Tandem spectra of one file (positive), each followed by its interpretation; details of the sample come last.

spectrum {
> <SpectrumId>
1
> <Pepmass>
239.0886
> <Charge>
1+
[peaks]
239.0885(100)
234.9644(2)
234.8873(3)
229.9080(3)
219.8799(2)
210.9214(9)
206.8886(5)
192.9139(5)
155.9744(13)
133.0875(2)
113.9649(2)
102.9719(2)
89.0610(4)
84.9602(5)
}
Likely inorganic or metal-containing ion. This scan alone may not settle the call. Confidence 0.78. RT = 11.1 min

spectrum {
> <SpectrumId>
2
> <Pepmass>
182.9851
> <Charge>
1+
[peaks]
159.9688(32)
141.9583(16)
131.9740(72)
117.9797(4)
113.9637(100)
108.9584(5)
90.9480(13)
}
Likely inorganic or metal-containing ion. Confidence 0.80. RT = 11.1 min

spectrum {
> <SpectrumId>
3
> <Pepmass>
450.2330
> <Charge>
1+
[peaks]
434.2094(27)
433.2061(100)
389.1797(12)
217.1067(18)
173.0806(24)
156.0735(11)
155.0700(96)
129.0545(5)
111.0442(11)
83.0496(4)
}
[M+NH4]+ of C20H32O10, probably 1,4,7,14,17,20-hexaoxacyclohexacosane-8,13,21,26-tetrone, O=C1CCCCC(=O)OCCOCCOC(=O)CCCCC(=O)OCCOCCO1. Class: Carboxylic acids and derivatives. Confidence 0.74. RT = 11.1 min.
Annotated peaks: 433.2061 C20H33O10+ loss of NH3; 389.1797 C18H29O9+ loss of C2H7NO; 217.1067 C10H17O5+; 173.0806 C8H13O4+; 129.0545 C6H9O3+; 111.0442 C6H7O2+; 83.0496 C5H7O+
Chance of each structure for C20H32O10 [M+NH4]+: 1,4,7,14,17,20-hexaoxacyclohexacosane-8,13,21,26-tetrone, O=C1CCCCC(=O)OCCOCCOC(=O)CCCCC(=O)OCCOCCO1 74%; not listed 26%

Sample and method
Source: Homo sapiens
Mass spectrometer: Q Exactive
Preparation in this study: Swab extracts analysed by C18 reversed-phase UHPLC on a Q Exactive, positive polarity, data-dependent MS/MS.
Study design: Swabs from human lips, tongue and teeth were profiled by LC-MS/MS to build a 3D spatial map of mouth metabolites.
Material: mouth swab
Method: C18 RP-UHPLC, Q Exactive, positive mode
Title: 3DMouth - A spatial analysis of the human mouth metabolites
Keywords: Human, Swab, Mouth, Teeth
MassIVE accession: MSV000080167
